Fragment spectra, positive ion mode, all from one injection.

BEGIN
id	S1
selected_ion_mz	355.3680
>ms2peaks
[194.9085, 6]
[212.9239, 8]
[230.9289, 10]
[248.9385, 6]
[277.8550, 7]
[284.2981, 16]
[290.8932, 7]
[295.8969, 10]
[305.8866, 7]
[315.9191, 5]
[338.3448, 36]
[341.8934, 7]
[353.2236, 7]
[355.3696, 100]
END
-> C22H47N2O+; most likely C22H46N2O as [M+H]+. No structure assigned. Eluted at 7.7 min.

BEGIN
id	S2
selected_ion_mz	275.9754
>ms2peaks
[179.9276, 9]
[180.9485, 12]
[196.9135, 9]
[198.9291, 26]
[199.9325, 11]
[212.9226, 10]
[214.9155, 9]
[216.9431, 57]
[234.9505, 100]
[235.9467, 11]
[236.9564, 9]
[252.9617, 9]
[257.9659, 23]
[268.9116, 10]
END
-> Likely inorganic or metal-containing ion. Eluted at 8.0 min.

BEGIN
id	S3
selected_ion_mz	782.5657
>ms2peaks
[146.9810, 38] = C2H5NaO4P+
[184.0734, 28]
[265.2793, 8]
[331.2151, 8]
[339.8653, 7]
[365.2984, 9]
[399.7733, 8]
[409.2727, 10]
[577.5152, 22]
[578.5195, 11]
[599.5034, 11]
[723.5035, 8]
[724.4950, 8] = C38H72NNaO8P+
[782.5689, 100] = C42H82NNaO8P+ precursor
END
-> Ion formula probably C42H82NNaO8P+. Class: Glycerophospholipids. Eluted at 9.9 min.

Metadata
Acquired on: maXis
This injection: method: C18 reversed-phase UPLC, maXis Q-TOF, positive ESI; time: day 14 (visit 2); clinical group: chronic periodontitis
Data set: Periodontitis
Keywords: periodontitis
